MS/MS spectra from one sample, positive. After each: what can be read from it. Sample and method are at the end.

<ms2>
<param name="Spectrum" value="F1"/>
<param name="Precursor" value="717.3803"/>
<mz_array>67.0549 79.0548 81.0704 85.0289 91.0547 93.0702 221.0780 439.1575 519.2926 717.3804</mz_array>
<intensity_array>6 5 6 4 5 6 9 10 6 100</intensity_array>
<ion>"C5H7+" "C6H7+" "C6H9+" "C4H5O2+" "C7H7+" "C7H9+" "C10H14NaO4+" "C19H28NaO10+" "C27H44NaO8+" "precursor"</ion>
</ms2>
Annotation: Likely formula C37H58O12 ([M+Na]+, ion C37H58NaO12+). Energy setting: 27.5.

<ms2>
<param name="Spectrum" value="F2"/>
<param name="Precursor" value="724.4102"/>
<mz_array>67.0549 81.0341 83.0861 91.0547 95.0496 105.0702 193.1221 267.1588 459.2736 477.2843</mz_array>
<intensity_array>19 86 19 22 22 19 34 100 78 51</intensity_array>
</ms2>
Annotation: Fragments with one fitting formula: 105.0702 C8H9+, 95.0496 C6H7O+, 91.0547 C7H7+, 83.0861 C6H11+, 81.0341 C5H5O+, 67.0549 C5H7+. Possible markers: 91.0547 (benzyl or tropylium). Energy setting: 27.5.

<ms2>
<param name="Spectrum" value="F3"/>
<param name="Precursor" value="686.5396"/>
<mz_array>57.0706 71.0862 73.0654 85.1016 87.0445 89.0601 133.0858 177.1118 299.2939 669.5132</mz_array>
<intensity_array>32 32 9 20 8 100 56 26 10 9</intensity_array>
<ion>"C4H9+" "C5H11+" "C4H9O+" "C6H13+" "C4H7O2+" "C4H9O2+" "C6H13O3+" "C8H17O4+" "C19H39O2+" "C35H73O11+ (NH3 lost)"</ion>
</ms2>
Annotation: [M+NH4]+ of C35H72O11; a weak lead is CCCCCCCCCCCCCCCOCCOCCOCCOCCOCCOCCOCCOCCOCCOCCO or something close to it. Class: Organooxygen compounds. Energy setting: 27.5.
Ranked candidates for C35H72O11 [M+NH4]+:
  CCCCCCCCCCCCCCCOCCOCCOCCOCCOCCOCCOCCOCCOCCOCCO, p=0.40
  other, p=0.60

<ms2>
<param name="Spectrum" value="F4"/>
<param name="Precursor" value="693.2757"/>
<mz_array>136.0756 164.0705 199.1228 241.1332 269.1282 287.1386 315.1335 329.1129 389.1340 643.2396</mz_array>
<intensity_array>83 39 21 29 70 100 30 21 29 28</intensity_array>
<ion>"C8H10NO+" "C9H10NO2+" "C13H15N2+" "C15H17N2O+" "C16H17N2O2+" "C16H19N2O3+" "C17H19N2O4+" "C17H17N2O5+" "C19H21N2O7+" "C34H35N4O9+ (CH6O2 lost)"</ion>
</ms2>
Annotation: Likely formula C35H40N4O11 ([M+H]+, ion C35H41N4O11+). Energy setting: 27.5.

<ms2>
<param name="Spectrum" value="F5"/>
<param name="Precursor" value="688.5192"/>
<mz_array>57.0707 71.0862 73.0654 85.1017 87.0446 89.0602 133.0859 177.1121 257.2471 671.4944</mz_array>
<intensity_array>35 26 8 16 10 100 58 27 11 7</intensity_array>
<ion>"C4H9+" "C5H11+" "C4H9O+" "C6H13+" "C4H7O2+" "C4H9O2+" "C6H13O3+" "C8H17O4+" "C16H33O2+" "C34H71O12+ (NH3 lost)"</ion>
</ms2>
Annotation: [M+NH4]+ of C34H70O12; a weak lead is CCCCCCCCCCCCOCCOCCOCCOCCOCCOCCOCCOCCOCCOCCOCCO or something close to it. Class: Organooxygen compounds. Energy setting: 27.5.
Ranked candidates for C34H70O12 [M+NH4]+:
  CCCCCCCCCCCCOCCOCCOCCOCCOCCOCCOCCOCCOCCOCCOCCO, p=0.55
  other, p=0.45

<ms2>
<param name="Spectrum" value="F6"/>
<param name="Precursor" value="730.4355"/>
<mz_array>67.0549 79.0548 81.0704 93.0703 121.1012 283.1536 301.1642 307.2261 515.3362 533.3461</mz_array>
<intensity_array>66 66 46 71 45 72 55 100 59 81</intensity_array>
<ion>"C5H7+" "C6H7+" "C6H9+" "C7H9+" "C9H13+" "C15H23O5+" "C15H25O6+" "C19H31O3+" "" "C31H49O7+"</ion>
</ms2>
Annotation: Likely formula C37H60O13 ([M+NH4]+, ion C37H64NO13+). Energy setting: 27.5.

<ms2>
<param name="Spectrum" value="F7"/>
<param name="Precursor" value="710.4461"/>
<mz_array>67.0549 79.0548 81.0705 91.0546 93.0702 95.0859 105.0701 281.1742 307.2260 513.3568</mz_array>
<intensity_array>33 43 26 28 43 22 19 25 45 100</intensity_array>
<ion>"C5H7+" "C6H7+" "C6H9+" "C7H7+" "C7H9+" "C7H11+" "C8H9+" "C16H25O4+" "C19H31O3+" "C32H49O5+"</ion>
</ms2>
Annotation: Likely formula C38H60O11 ([M+NH4]+, ion C38H64NO11+). Energy setting: 27.5.

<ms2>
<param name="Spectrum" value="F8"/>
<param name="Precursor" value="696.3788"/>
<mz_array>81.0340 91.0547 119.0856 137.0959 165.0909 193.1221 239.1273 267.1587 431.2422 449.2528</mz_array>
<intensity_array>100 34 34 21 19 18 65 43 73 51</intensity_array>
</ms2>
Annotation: Fragments with one fitting formula: 119.0856 C9H11+, 91.0547 C7H7+, 81.0340 C5H5O+. Possible markers: 91.0547 (benzyl or tropylium). Energy setting: 27.5.

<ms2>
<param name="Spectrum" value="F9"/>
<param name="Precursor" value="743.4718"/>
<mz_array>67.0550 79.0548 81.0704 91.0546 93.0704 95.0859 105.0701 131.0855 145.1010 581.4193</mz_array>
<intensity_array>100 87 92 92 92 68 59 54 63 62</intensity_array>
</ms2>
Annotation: Formula candidates: C43H67O10+ (score 0.59, explains 96%). Top candidate: [M+H]+ of C43H66O10. If C43H67O10+: assigned ions: 581.4193 C37H57O5+, 145.1010 C11H13+, 131.0855 C10H11+, 105.0701 C8H9+, 95.0859 C7H11+, 93.0704 C7H9+, 91.0546 C7H7+, 81.0704 C6H9+, 79.0548 C6H7+, 67.0550 C5H7+. Precursor loses C6H10O5 to 581.4193. Energy setting: 27.5.

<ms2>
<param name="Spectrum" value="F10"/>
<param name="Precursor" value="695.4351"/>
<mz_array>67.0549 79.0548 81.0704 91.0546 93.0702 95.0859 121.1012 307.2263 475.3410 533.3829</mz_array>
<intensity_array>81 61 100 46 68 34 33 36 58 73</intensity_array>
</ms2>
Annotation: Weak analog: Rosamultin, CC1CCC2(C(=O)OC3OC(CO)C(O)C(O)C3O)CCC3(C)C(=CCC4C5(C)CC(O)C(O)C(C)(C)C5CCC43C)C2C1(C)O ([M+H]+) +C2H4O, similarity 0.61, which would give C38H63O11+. Formula candidates: C38H63O11+ (score 0.81, explains 96%). Top candidate: [M+H]+ of C38H62O11. If C38H63O11+: fragment formulas: 533.3829 C32H53O6+, 475.3410 C29H47O5+, 307.2263 C19H31O3+, 121.1012 C9H13+, 95.0859 C7H11+, 93.0702 C7H9+, 91.0546 C7H7+, 81.0704 C6H9+, 79.0548 C6H7+, 67.0549 C5H7+. Precursor loses C6H10O5 to 533.3829. Energy setting: 27.5.

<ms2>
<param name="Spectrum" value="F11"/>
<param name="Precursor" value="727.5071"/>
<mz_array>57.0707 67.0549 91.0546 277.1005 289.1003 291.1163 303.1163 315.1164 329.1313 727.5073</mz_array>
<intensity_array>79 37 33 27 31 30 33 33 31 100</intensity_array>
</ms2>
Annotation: Fragments with one fitting formula: 91.0546 C7H7+, 67.0549 C5H7+. Possible markers: 91.0546 (benzyl or tropylium). Energy setting: 27.5.

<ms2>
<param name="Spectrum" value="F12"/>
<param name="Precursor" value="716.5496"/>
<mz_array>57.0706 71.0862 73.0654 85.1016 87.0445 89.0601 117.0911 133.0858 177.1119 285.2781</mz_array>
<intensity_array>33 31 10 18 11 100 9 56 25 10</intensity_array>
<ion>"C4H9+" "C5H11+" "C4H9O+" "C6H13+" "C4H7O2+" "C4H9O2+" "C6H13O2+" "C6H13O3+" "C8H17O4+" "C18H37O2+"</ion>
</ms2>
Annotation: [M+NH4]+ of C36H74O12; a weak lead is CCCCCCCCCCCCCCOCCOCCOCCOCCOCCOCCOCCOCCOCCOCCOCCO or something close to it. Class: Organooxygen compounds. Energy setting: 27.5.
Ranked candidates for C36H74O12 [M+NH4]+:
  CCCCCCCCCCCCCCOCCOCCOCCOCCOCCOCCOCCOCCOCCOCCOCCO, p=0.55
  other, p=0.45

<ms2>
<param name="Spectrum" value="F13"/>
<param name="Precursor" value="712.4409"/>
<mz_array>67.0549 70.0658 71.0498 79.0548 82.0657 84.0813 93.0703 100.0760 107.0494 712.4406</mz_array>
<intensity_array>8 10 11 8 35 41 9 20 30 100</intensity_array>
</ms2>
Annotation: Formula candidates: C41H62NO9+ (score 0.68, explains 96%); C34H67NO12P+ (score 0.31, explains 96%). Top candidate: [M+H]+ of C41H61NO9. If C41H62NO9+: fragments: 107.0494 C7H7O+, 100.0760 C5H10NO+, 93.0703 C7H9+, 84.0813 C5H10N+, 82.0657 C5H8N+, 79.0548 C6H7+, 71.0498 C4H7O+, 70.0658 C4H8N+, 67.0549 C5H7+. Energy setting: 27.5.

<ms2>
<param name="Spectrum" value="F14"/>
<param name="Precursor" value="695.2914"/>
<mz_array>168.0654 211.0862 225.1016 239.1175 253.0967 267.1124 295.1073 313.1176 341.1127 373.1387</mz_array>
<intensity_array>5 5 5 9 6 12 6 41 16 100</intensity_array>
<ion>"C8H10NO3+" "C13H11N2O+" "C14H13N2O+" "C15H15N2O+" "C15H13N2O2+" "C16H15N2O2+" "C17H15N2O3+" "C17H17N2O4+" "C18H17N2O5+" "C19H21N2O6+"</ion>
</ms2>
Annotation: Likely formula C35H42N4O11 ([M+H]+, ion C35H43N4O11+). Class: Tetrapyrroles and derivatives. Energy setting: 27.5.

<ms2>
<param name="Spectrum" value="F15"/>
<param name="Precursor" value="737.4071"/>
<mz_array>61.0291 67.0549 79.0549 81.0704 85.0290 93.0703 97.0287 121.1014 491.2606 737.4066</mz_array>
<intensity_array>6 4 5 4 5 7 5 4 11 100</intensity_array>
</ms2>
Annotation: Formula candidates: C37H62NaO13+ (score 0.29, explains 100%). Fragments with one fitting formula: 121.1014 C9H13+, 97.0287 C5H5O2+, 93.0703 C7H9+, 85.0290 C4H5O2+, 81.0704 C6H9+, 79.0549 C6H7+, 67.0549 C5H7+, 61.0291 C2H5O2+. Energy setting: 27.5.

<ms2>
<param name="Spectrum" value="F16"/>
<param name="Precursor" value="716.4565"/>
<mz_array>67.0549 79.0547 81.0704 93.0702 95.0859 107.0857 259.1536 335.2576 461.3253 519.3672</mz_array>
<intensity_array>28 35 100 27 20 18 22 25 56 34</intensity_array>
<ion>"C5H7+" "C6H7+" "C6H9+" "C7H9+" "C7H11+" "C8H11+" "C13H23O5+" "C21H35O3+" "C28H45O5+" "C31H51O6+"</ion>
</ms2>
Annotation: Likely formula C37H62O12 ([M+NH4]+, ion C37H66NO12+). Energy setting: 27.5.

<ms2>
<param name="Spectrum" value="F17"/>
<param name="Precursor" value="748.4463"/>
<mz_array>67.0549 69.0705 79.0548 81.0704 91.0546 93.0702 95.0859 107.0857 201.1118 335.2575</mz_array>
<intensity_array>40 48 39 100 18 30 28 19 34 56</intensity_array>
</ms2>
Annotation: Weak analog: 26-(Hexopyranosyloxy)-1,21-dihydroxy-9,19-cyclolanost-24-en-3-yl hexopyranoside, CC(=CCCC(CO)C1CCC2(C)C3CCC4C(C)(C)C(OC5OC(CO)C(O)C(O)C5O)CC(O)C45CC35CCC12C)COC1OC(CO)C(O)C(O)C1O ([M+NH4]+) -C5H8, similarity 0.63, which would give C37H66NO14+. Formula candidates: C37H66NO14+ (score 0.50, explains 97%). Top candidate: [M+NH4]+ of C37H62O14. If C37H66NO14+: fragment formulas: 335.2575 C21H35O3+, 201.1118 C10H17O4+, 107.0857 C8H11+, 95.0859 C7H11+, 93.0702 C7H9+, 91.0546 C7H7+, 81.0704 C6H9+, 79.0548 C6H7+, 69.0705 C5H9+, 67.0549 C5H7+. Energy setting: 27.5.

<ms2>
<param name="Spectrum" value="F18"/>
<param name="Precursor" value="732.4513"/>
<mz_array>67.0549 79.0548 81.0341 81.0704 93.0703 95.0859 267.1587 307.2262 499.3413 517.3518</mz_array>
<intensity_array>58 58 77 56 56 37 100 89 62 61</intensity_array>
<ion>"C5H7+" "C6H7+" "C5H5O+" "C6H9+" "C7H9+" "C7H11+" "C15H23O4+" "C19H31O3+" "" ""</ion>
</ms2>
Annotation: Ion formula probably C37H66NO13+. Energy setting: 27.5.

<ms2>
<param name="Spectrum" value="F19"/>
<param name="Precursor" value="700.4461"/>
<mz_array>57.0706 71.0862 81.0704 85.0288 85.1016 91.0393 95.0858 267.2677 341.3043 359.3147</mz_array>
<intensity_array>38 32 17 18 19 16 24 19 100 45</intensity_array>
<ion>"C4H9+" "C5H11+" "C6H9+" "C4H5O2+" "C6H13+" "C3H7O3+" "C7H11+" "C18H35O+" "C21H41O3+" "C21H43O4+"</ion>
</ms2>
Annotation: Ion formula probably C33H66NO14+. Energy setting: 27.5.

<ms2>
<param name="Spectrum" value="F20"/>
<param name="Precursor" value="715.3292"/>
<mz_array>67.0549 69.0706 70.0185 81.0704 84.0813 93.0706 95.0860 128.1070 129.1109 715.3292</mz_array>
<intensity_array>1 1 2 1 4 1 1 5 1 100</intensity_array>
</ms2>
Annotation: Fragments with one fitting formula: 128.1070 C7H14NO+, 95.0860 C7H11+, 93.0706 C7H9+, 84.0813 C5H10N+, 81.0704 C6H9+, 69.0706 C5H9+, 67.0549 C5H7+. Possible markers: 84.0813 (lysine or pipecolate immonium). Energy setting: 27.5.

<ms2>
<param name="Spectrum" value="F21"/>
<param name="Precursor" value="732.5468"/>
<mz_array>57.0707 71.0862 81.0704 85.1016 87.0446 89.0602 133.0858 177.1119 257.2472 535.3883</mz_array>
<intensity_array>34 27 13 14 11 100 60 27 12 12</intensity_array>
<ion>"C4H9+" "C5H11+" "C6H9+" "C6H13+" "C4H7O2+" "C4H9O2+" "C6H13O3+" "C8H17O4+" "C16H33O2+" ""</ion>
</ms2>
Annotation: Likely formula C36H74O13 ([M+NH4]+, ion C36H78NO13+). Class: Organooxygen compounds. Energy setting: 27.5.
Ranked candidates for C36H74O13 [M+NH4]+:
  CCCCCCCCCCCCOCCOCCOCCOCCOCCOCCOCCOCCOCCOCCOCCOCCO, p=0.43
  other, p=0.57

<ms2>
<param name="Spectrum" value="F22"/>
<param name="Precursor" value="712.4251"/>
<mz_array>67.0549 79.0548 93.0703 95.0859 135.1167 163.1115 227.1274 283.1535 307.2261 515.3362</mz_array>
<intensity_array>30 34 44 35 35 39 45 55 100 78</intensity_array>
<ion>"C5H7+" "C6H7+" "C7H9+" "C7H11+" "C10H15+" "C11H15O+" "C12H19O4+" "C15H23O5+" "C19H31O3+" "C31H47O6+"</ion>
</ms2>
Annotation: Likely formula C37H58O12 ([M+NH4]+, ion C37H62NO12+). Energy setting: 27.5.

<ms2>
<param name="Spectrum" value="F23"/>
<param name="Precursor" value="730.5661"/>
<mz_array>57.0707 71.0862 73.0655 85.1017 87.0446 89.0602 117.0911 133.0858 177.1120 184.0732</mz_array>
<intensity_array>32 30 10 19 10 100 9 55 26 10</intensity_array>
<ion>"C4H9+" "C5H11+" "C4H9O+" "C6H13+" "C4H7O2+" "C4H9O2+" "C6H13O2+" "C6H13O3+" "C8H17O4+" "C9H12O4+•"</ion>
</ms2>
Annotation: Ion formula probably C37H80NO12+. Energy setting: 27.5.
Ranked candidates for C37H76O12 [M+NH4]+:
  CCCCCCCCCCCCCCCOCCOCCOCCOCCOCCOCCOCCOCCOCCOCCOCCO, p=0.50
  other, p=0.50

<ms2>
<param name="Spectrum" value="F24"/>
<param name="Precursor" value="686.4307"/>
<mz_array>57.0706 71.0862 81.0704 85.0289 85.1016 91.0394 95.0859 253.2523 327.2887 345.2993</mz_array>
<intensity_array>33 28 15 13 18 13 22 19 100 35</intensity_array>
<ion>"C4H9+" "C5H11+" "C6H9+" "C4H5O2+" "C6H13+" "C3H7O3+" "C7H11+" "C17H33O+" "C20H39O3+" "C20H41O4+"</ion>
</ms2>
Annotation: Ion formula probably C32H64NO14+. Energy setting: 27.5.

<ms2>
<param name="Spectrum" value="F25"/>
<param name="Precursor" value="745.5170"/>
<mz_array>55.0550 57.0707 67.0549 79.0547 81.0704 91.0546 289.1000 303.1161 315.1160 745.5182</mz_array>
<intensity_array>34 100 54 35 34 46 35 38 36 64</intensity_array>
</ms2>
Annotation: Fragments with one fitting formula: 91.0546 C7H7+, 81.0704 C6H9+, 79.0547 C6H7+, 67.0549 C5H7+, 55.0550 C4H7+. Possible markers: 91.0546 (benzyl or tropylium). Energy setting: 27.5.

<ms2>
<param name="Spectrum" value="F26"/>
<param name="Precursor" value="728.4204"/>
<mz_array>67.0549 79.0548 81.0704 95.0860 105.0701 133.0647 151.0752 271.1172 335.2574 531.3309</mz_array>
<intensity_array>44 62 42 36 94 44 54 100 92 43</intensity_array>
<ion>"C5H7+" "C6H7+" "C6H9+" "C7H11+" "C8H9+" "C9H9O+" "C9H11O2+" "C13H19O6+" "C21H35O3+" "C31H47O7+"</ion>
</ms2>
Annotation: Likely formula C37H58O13 ([M+NH4]+, ion C37H62NO13+). Energy setting: 27.5.

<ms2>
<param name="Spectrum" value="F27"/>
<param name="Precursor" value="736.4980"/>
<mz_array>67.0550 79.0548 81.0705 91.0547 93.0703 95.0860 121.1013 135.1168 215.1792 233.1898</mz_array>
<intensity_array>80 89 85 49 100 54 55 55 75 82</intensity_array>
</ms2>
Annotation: Formula candidates: C41H70NO10+ (score 0.75, explains 100%). If C41H70NO10+: assigned ions: 233.1898 C16H25O+, 215.1792 C16H23+, 135.1168 C10H15+, 121.1013 C9H13+, 95.0860 C7H11+, 93.0703 C7H9+, 91.0547 C7H7+, 81.0705 C6H9+, 79.0548 C6H7+, 67.0550 C5H7+. Energy setting: 27.5.

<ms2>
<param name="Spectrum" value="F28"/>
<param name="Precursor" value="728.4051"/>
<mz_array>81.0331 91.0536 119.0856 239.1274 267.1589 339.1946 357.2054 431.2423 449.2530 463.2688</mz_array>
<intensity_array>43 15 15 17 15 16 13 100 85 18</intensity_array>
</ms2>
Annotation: Fragments with one fitting formula: 119.0856 C9H11+. Energy setting: 27.5.

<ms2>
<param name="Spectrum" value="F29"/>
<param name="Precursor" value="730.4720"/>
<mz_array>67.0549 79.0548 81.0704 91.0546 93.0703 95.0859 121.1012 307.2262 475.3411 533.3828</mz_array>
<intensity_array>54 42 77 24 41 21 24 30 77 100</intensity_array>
<ion>"C5H7+" "C6H7+" "C6H9+" "C7H7+" "C7H9+" "C7H11+" "C9H13+" "C19H31O3+" "C29H47O5+" "C32H53O6+"</ion>
</ms2>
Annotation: Likely formula C38H64O12 ([M+NH4]+, ion C38H68NO12+). Energy setting: 27.5.

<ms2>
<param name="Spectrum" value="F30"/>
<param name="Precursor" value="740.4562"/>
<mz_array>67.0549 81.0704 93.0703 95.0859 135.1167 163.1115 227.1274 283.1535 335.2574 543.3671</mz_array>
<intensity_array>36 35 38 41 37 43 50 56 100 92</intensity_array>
<ion>"C5H7+" "C6H9+" "C7H9+" "C7H11+" "C10H15+" "C11H15O+" "C12H19O4+" "C15H23O5+" "C21H35O3+" "C33H51O6+"</ion>
</ms2>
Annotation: Ion formula probably C39H66NO12+. Energy setting: 27.5.

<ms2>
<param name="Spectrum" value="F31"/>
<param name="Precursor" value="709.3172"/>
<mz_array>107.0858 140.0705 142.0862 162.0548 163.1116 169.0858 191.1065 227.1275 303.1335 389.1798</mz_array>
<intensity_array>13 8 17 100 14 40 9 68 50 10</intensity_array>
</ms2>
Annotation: Formula candidates: C34H49N2O14+ (score 0.24, explains 100%). Fragments with one fitting formula: 142.0862 C7H12NO2+, 107.0858 C8H11+. Energy setting: 27.5.

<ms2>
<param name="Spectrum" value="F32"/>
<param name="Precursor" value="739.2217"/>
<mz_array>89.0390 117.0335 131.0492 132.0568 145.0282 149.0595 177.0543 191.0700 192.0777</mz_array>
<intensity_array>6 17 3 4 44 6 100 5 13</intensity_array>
<ion>"C7H5+" "C8H5O+" "" "" "C9H5O2+" "C9H9O2+" "C10H9O3+" "C11H11O3+" "C11H12O3+•"</ion>
</ms2>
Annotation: Ion formula probably C37H39O16+. Energy setting: 27.5.

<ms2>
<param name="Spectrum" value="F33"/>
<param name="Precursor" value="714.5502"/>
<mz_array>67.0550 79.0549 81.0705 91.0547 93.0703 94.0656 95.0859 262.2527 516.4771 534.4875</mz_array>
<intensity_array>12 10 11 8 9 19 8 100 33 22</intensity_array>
<ion>"C5H7+" "C6H7+" "C6H9+" "C7H7+" "C7H9+" "C6H8N+" "C7H11+" "C18H32N+" "C34H62NO2+" "C34H64NO3+"</ion>
</ms2>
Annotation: A weak lead: HexCer 34:2;O3, C40H75NO9, [M+H]+. Energy setting: 27.5.

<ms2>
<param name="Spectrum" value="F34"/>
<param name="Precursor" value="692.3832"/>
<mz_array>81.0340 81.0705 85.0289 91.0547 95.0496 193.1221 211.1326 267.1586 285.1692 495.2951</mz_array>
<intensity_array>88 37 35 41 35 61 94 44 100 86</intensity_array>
<ion>"C5H5O+" "C6H9+" "C4H5O2+" "C7H7+" "C6H7O+" "C12H17O2+" "C12H19O3+" "C15H23O4+" "C15H25O5+" "C27H43O8+"</ion>
</ms2>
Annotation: A weak lead: MGDG 24:4;O4, C33H54O14, [M+NH4]+. Energy setting: 27.5.

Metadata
Source given for the study: Coriandrum sativum
Acquired on: Q Exactive
Data set: Reference metabolome of Coriandrum sativum, several tissues, redundant spectra removed
